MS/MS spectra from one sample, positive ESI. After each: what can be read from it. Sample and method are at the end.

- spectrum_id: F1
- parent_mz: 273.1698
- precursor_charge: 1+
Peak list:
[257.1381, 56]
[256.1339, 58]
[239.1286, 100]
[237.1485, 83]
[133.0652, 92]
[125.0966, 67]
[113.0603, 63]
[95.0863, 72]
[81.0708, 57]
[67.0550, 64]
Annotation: C14H25O5+; most likely C14H24O5 as [M+H]+. No structure assigned. Elutes at 614 s.
Annotated peaks: m/z 239.1286 C13H19O4+ | m/z 237.1485 C14H21O3+ | m/z 133.0652 C9H9O+ | m/z 125.0966 C8H13O+ | m/z 113.0603 C6H9O2+ | m/z 95.0863 C7H11+ | m/z 81.0708 C6H9+ | m/z 67.0550 C5H7+

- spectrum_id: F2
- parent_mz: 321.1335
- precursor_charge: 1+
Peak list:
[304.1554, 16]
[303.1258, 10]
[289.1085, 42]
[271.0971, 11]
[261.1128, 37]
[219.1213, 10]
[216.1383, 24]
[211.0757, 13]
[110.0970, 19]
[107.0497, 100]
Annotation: C17H21O6+; most likely C17H20O6 as [M+H]+. No structure assigned. Elutes at 614 s.
Annotated peaks: m/z 289.1085 C16H17O5+ | m/z 271.0971 C16H15O4+ | m/z 261.1128 C15H17O4+ | m/z 211.0757 C14H11O2+ | m/z 107.0497 C7H7O+

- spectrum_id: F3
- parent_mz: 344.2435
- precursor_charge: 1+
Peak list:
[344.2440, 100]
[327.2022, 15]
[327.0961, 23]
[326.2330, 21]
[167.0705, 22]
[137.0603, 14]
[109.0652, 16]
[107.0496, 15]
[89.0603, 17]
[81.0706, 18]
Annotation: C18H34NO5+; most likely C18H33NO5 as [M+H]+. No structure assigned. Elutes at 614 s.
Annotated peaks: m/z 344.2440 C18H34NO5+ (precursor) | m/z 326.2330 C18H32NO4+ | m/z 167.0705 C9H11O3+ | m/z 137.0603 C8H9O2+ | m/z 109.0652 C7H9O+ | m/z 107.0496 C7H7O+ | m/z 81.0706 C6H9+

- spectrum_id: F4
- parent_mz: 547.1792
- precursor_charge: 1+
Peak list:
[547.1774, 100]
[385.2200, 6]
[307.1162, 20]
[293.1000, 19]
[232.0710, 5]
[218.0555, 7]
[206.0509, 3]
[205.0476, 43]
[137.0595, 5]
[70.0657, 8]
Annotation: Fragments with one fitting formula: 70.0657 C4H8N+. Possible markers: 70.0657 (proline immonium). No confident formula. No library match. Elutes at 614 s.

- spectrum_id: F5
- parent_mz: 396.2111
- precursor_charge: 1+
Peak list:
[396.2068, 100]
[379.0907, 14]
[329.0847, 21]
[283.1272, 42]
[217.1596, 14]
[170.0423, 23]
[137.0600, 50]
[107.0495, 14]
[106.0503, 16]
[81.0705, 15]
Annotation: Fragments with one fitting formula: 107.0495 C7H7O+, 106.0503 C3H8NO3+, 81.0705 C6H9+. No confident formula. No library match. Elutes at 614 s.

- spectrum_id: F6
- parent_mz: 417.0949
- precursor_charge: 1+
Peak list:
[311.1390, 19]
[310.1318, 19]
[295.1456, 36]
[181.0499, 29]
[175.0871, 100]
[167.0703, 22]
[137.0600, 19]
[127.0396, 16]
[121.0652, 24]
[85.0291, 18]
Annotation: Fragments with one fitting formula: 127.0396 C6H7O3+, 121.0652 C8H9O+, 85.0291 C4H5O2+. Candidate ion formulas, none certain: C20H21N2O4S2+ (score 0.11, explains 90%). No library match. Elutes at 615 s.

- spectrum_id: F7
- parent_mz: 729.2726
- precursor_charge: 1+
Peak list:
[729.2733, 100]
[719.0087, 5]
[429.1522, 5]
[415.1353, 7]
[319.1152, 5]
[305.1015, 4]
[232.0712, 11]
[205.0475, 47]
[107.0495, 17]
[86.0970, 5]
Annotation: Fragments with one fitting formula: 107.0495 C7H7O+, 86.0970 C5H12N+. No confident formula. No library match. Elutes at 615 s.

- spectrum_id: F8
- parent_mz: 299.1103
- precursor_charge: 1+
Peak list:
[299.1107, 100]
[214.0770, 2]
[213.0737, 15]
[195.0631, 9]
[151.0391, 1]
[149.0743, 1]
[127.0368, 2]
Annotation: Likely 3R-[3R-(3R-Hydroxybutyryloxy)-butyryloxy)buteric acid, CC(O)CC(=O)OC(C)CC(=O)OC(C)CC(=O)O (C12H20O7, [M+Na]+). Elutes at 615 s.
Candidates for C12H20O7 [M+Na]+, with the chance of each: 3R-[3R-(3R-Hydroxybutyryloxy)-butyryloxy)buteric acid, CC(O)CC(=O)OC(C)CC(=O)OC(C)CC(=O)O (0.70) | something else (0.30)
Annotated peaks: m/z 299.1107 C12H20NaO7+ (precursor) | m/z 213.0737 C8H14NaO5+ | m/z 195.0631 C8H12NaO4+ | m/z 151.0391 C8H7O3+ | m/z 127.0368 C4H8NaO3+

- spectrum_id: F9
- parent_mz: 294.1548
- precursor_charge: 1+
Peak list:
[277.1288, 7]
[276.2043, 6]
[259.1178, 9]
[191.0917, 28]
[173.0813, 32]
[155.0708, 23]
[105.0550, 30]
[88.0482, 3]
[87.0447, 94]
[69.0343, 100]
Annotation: Likely 3R-[3R-(3R-Hydroxybutyryloxy)-butyryloxy)buteric acid, CC(O)CC(=O)OC(C)CC(=O)OC(C)CC(=O)O (C12H20O7, [M+NH4]+). Elutes at 615 s.
Candidates for C12H20O7 [M+NH4]+, with the chance of each: 3R-[3R-(3R-Hydroxybutyryloxy)-butyryloxy)buteric acid, CC(O)CC(=O)OC(C)CC(=O)OC(C)CC(=O)O (0.71) | 2-[3-(4-hydroxybutanoyloxy)butanoyloxy]butanoic acid, CCC(OC(=O)CC(C)OC(=O)CCCO)C(=O)O (0.04) | something else (0.25)
Annotated peaks: m/z 277.1288 C12H21O7+ | m/z 259.1178 C12H19O6+ | m/z 191.0917 C8H15O5+ | m/z 173.0813 C8H13O4+ | m/z 155.0708 C8H11O3+ | m/z 105.0550 C4H9O3+ | m/z 87.0447 C4H7O2+ | m/z 69.0343 C4H5O+

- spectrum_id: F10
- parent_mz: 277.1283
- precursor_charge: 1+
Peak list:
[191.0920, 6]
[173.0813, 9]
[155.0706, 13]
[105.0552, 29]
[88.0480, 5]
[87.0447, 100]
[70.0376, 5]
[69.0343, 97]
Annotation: Likely 3R-[3R-(3R-Hydroxybutyryloxy)-butyryloxy)buteric acid, CC(O)CC(=O)OC(C)CC(=O)OC(C)CC(=O)O (C12H20O7, [M+H]+). Elutes at 615 s.
Candidates for C12H20O7 [M+H]+, with the chance of each: 3R-[3R-(3R-Hydroxybutyryloxy)-butyryloxy)buteric acid, CC(O)CC(=O)OC(C)CC(=O)OC(C)CC(=O)O (0.76) | something else (0.24)
Annotated peaks: m/z 191.0920 C8H15O5+ | m/z 173.0813 C8H13O4+ | m/z 155.0706 C8H11O3+ | m/z 105.0552 C4H9O3+ | m/z 87.0447 C4H7O2+ | m/z 69.0343 C4H5O+

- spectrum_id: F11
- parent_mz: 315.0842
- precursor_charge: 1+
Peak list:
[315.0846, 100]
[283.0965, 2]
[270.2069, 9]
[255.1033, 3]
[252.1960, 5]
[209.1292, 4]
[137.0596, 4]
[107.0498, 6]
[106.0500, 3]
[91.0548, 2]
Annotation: Fragments with one fitting formula: 107.0498 C7H7O+, 106.0500 C3H8NO3+, 91.0548 C7H7+. Possible markers: 91.0548 (benzyl or tropylium). No confident formula. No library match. Elutes at 616 s.

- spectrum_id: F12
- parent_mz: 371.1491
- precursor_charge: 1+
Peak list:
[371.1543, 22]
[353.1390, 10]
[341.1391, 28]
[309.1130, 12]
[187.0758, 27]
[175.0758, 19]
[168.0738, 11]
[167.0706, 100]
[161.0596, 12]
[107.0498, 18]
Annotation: Tentative composition C21H23O6+. Elutes at 616 s.
Candidates for C21H24O7 [M+H-H2O]+, with the chance of each: Simulanol, COc1cc(C2Oc3c(OC)cc(C=CCO)cc3C2CO)cc(OC)c1O (0.20) | something else (0.80)
Annotated peaks: m/z 371.1543 C21H23O6+ (precursor) | m/z 353.1390 C21H21O5+ | m/z 341.1391 C20H21O5+ | m/z 309.1130 C19H17O4+ | m/z 187.0758 C12H11O2+ | m/z 175.0758 C11H11O2+ | m/z 167.0706 C9H11O3+ | m/z 161.0596 C10H9O2+ | m/z 107.0498 C7H7O+

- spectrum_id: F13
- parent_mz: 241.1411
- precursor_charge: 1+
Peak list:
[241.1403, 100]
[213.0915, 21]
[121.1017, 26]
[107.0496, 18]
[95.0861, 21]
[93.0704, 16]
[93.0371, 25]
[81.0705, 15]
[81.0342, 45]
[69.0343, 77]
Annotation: No confident formula. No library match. Elutes at 616 s.

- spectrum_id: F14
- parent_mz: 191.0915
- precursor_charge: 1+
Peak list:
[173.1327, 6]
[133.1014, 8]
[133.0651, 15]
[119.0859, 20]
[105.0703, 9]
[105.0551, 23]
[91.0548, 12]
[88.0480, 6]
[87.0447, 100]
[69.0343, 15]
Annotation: C8H15O5+; most likely C8H14O5 as [M+H]+. No structure assigned. Elutes at 616 s.
Annotated peaks: m/z 105.0551 C4H9O3+ | m/z 91.0548 C7H7+ | m/z 87.0447 C4H7O2+ | m/z 69.0343 C4H5O+

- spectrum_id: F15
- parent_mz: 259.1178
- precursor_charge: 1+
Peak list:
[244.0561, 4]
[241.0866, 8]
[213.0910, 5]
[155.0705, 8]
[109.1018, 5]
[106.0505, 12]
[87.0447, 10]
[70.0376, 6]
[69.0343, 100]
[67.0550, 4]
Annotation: Tentative composition C12H19O6+. Elutes at 616 s.
Candidates for C12H18O6 [M+H]+, with the chance of each: CC=CC(=O)OCC(O)C(O)COC(=O)C=CC (0.20) | C=C(C)C(=O)OCC(O)C(O)COC(=O)C(=C)C (0.06) | something else (0.74)
Annotated peaks: m/z 155.0705 C8H11O3+ | m/z 109.1018 C8H13+ | m/z 87.0447 C4H7O2+ | m/z 69.0343 C4H5O+ | m/z 67.0550 C5H7+

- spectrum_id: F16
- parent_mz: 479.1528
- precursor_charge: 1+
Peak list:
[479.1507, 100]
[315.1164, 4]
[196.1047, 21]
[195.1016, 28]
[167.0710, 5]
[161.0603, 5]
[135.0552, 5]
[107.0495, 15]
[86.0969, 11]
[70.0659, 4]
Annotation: Fragments with one fitting formula: 167.0710 C9H11O3+, 107.0495 C7H7O+, 86.0969 C5H12N+, 70.0659 C4H8N+. Possible markers: 86.0969 (leucine or isoleucine immonium). No confident formula. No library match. Elutes at 617 s.

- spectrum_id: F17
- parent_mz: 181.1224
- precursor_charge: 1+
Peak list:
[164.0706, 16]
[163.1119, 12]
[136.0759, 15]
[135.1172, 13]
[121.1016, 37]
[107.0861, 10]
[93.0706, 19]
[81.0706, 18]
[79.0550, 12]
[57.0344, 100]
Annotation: C11H17O2+; most likely C11H16O2 as [M+H]+. No structure assigned. Elutes at 617 s.
Annotated peaks: m/z 163.1119 C11H15O+ | m/z 135.1172 C10H15+ | m/z 121.1016 C9H13+ | m/z 107.0861 C8H11+ | m/z 93.0706 C7H9+ | m/z 81.0706 C6H9+ | m/z 79.0550 C6H7+ | m/z 57.0344 C3H5O+

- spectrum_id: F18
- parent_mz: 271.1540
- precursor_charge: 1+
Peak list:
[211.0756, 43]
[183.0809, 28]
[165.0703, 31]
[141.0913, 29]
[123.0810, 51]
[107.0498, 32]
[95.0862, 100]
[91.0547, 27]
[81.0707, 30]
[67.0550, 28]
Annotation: Tentative composition C14H23O5+. Elutes at 617 s.
Annotated peaks: m/z 183.0809 C13H11O+ | m/z 141.0913 C8H13O2+ | m/z 123.0810 C8H11O+ | m/z 107.0498 C7H7O+ | m/z 95.0862 C7H11+ | m/z 91.0547 C7H7+ | m/z 81.0707 C6H9+ | m/z 67.0550 C5H7+

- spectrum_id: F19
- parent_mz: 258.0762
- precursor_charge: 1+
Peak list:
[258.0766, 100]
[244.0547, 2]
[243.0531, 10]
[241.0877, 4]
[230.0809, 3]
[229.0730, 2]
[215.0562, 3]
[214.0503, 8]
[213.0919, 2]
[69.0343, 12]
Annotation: C14H12NO4+; most likely C14H11NO4 as [M+H]+. No structure assigned. Elutes at 618 s.
Candidates for C14H11NO4 [M+H]+, with the chance of each: 2,3-dimethoxy-9H-carbazole-1,4-dione, COC1=C(OC)C(=O)c2c([nH]c3ccccc23)C1=O (0.23) | 4-Demethoxymichigazone, COc1cc2nc3cc(CO)ccc3oc-2cc1=O (0.10) | 7-hydroxy-3-methoxy-6-methyl-9H-carbazole-1,4-dione, COC1=CC(=O)c2[nH]c3cc(O)c(C)cc3c2C1=O (0.03) | something else (0.64)
Annotated peaks: m/z 258.0766 C14H12NO4+ (precursor) | m/z 243.0531 C13H9NO4+• | m/z 214.0503 C12H8NO3+ | m/z 69.0343 C4H5O+

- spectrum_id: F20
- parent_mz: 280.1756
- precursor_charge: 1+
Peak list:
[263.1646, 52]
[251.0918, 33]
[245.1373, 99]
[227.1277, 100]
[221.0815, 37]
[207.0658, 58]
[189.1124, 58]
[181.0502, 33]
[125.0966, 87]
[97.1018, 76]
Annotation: Composition C12H26NO6+; not identified further. Elutes at 618 s.
Annotated peaks: m/z 189.1124 C9H17O4+ | m/z 125.0966 C8H13O+ | m/z 97.1018 C7H13+

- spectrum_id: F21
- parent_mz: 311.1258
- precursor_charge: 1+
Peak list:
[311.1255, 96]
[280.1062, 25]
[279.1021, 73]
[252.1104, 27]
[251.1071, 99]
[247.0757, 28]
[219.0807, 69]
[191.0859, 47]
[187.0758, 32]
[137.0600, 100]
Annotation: No confident formula. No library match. Elutes at 620 s.

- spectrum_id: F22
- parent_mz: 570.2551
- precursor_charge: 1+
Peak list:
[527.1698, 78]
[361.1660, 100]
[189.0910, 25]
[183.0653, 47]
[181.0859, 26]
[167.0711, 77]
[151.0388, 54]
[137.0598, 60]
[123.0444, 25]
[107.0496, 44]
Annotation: Tentative composition C27H40NO12+. Elutes at 621 s.
Annotated peaks: m/z 361.1660 C20H25O6+ | m/z 189.0910 C12H13O2+ | m/z 183.0653 C9H11O4+ | m/z 181.0859 C10H13O3+ | m/z 167.0711 C9H11O3+ | m/z 151.0388 C8H7O3+ | m/z 137.0598 C8H9O2+ | m/z 123.0444 C7H7O2+ | m/z 107.0496 C7H7O+

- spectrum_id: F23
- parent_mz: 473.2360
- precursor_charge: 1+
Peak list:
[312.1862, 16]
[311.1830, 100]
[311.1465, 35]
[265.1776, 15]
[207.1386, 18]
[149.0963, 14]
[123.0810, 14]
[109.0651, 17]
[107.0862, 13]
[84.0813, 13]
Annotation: Mass differences fit C6H10O5 to 311.1830. Fragments with one fitting formula: 149.0963 C10H13O+, 123.0810 C8H11O+, 109.0651 C7H9O+, 107.0862 C8H11+, 84.0813 C5H10N+. No confident formula. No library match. Elutes at 622 s.

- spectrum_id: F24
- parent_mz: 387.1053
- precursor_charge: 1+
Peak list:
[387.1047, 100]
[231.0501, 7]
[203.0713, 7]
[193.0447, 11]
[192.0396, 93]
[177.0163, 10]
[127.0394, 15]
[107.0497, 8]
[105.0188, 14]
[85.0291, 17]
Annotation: Fragments with one fitting formula: 127.0394 C6H7O3+, 107.0497 C7H7O+, 105.0188 C3H5O4+, 85.0291 C4H5O2+. No confident formula. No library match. Elutes at 622 s.

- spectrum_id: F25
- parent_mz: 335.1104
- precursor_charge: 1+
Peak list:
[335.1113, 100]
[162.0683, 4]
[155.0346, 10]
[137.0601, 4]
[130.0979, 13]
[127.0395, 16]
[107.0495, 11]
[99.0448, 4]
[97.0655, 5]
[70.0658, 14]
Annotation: Fragments with one fitting formula: 155.0346 C7H7O4+, 130.0979 C5H12N3O+, 127.0395 C6H7O3+, 107.0495 C7H7O+, 99.0448 C5H7O2+, 97.0655 C6H9O+, 70.0658 C4H8N+. Possible markers: 70.0658 (proline immonium). Candidate ion formulas, none certain: C13H15N6O5+ (score 0.18, explains 92%). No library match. Elutes at 622 s.

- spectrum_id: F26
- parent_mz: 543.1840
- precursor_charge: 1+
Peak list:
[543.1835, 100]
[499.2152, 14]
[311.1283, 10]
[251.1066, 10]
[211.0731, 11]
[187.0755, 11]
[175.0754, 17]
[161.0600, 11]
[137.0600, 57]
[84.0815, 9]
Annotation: Fragments with one fitting formula: 84.0815 C5H10N+. Possible markers: 84.0815 (lysine or pipecolate immonium). No confident formula. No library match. Elutes at 622 s.

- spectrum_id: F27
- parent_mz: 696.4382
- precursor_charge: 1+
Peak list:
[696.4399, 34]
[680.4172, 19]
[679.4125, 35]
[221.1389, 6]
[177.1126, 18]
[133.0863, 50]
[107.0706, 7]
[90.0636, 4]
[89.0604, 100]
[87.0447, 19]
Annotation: Likely HO-PEG15-OH, OCCOCCOCCOCCOCCOCCOCCOCCOCCOCCOCCOCCOCCOCCOCCO (C30H62O16, [M+NH4]+). Elutes at 623 s.
Candidates for C30H62O16 [M+NH4]+, with the chance of each: HO-PEG15-OH, OCCOCCOCCOCCOCCOCCOCCOCCOCCOCCOCCOCCOCCOCCOCCO (0.86) | something else (0.14)
Annotated peaks: m/z 696.4399 C30H66NO16+ (precursor) | m/z 679.4125 C30H63O16+ | m/z 221.1389 C10H21O5+ | m/z 177.1126 C8H17O4+ | m/z 133.0863 C6H13O3+ | m/z 107.0706 C4H11O3+ | m/z 89.0604 C4H9O2+ | m/z 87.0447 C4H7O2+

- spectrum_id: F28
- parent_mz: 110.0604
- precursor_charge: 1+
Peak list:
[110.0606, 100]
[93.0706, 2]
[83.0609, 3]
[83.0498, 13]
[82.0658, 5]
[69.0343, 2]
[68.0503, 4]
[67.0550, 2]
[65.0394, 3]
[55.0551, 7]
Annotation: C6H8NO+; most likely C6H7NO as [M+H]+. No structure assigned. Elutes at 624 s.
Annotated peaks: m/z 110.0606 C6H8NO+ (precursor) | m/z 83.0498 C5H7O+ | m/z 82.0658 C5H8N+ | m/z 69.0343 C4H5O+ | m/z 68.0503 C4H6N+ | m/z 67.0550 C5H7+ | m/z 65.0394 C5H5+ | m/z 55.0551 C4H7+

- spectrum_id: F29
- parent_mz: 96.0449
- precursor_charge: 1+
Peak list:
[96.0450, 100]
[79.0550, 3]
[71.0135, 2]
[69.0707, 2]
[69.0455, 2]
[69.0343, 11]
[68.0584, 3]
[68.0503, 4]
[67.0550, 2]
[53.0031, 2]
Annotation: Mass differences fit HCN to 69.0343, CO to 68.0503. Fragments with one fitting formula: 69.0343 C4H5O+. No confident formula. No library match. Elutes at 624 s.

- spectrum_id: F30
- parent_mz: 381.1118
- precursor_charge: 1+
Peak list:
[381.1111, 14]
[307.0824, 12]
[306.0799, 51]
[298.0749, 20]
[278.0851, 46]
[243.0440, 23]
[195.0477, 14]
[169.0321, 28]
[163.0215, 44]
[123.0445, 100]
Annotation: Tentative composition C17H21N2O6S+. Elutes at 625 s.
Annotated peaks: m/z 381.1111 C17H21N2O6S+ (precursor) | m/z 306.0799 C15H16NO4S+ | m/z 298.0749 C13H16NO5S+ | m/z 278.0851 C14H16NO3S+ | m/z 243.0440 C9H11N2O4S+ | m/z 195.0477 C10H11O2S+ | m/z 169.0321 C8H9O2S+ | m/z 163.0215 C9H7OS+ | m/z 123.0445 C7H7O2+

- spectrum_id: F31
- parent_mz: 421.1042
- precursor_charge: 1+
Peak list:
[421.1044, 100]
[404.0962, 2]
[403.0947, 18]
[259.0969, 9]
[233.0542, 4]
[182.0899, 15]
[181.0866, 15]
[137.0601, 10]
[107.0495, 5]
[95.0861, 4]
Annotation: Mass differences fit H2O to 403.0947. Fragments with one fitting formula: 107.0495 C7H7O+, 95.0861 C7H11+. No confident formula. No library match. Elutes at 626 s.

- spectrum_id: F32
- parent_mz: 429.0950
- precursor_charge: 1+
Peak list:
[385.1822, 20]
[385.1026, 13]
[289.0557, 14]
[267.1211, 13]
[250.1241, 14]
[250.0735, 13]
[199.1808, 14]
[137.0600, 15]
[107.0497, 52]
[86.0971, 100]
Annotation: Fragments with one fitting formula: 107.0497 C7H7O+, 86.0971 C5H12N+. Possible markers: 86.0971 (leucine or isoleucine immonium). No confident formula. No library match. Elutes at 626 s.

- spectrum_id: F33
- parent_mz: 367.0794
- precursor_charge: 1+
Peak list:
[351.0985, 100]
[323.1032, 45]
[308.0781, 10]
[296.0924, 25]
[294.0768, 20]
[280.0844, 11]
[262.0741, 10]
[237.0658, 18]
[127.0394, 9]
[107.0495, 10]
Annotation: Tentative composition C15H20KO8+. This ion alone may not settle the call. Much of the strong signal is not assigned to this ion. Elutes at 627 s.

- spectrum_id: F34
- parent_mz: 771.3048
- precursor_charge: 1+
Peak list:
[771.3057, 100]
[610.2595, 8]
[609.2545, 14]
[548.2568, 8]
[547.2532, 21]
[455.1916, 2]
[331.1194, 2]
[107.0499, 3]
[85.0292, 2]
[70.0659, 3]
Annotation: Mass differences fit C6H10O5 to 609.2545. Fragments with one fitting formula: 107.0499 C7H7O+, 85.0292 C4H5O2+, 70.0659 C4H8N+. No confident formula. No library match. Elutes at 627 s.

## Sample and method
Organism: Cyrtopodium glutiniferum
Instrument: Q Exactive Plus
Preparation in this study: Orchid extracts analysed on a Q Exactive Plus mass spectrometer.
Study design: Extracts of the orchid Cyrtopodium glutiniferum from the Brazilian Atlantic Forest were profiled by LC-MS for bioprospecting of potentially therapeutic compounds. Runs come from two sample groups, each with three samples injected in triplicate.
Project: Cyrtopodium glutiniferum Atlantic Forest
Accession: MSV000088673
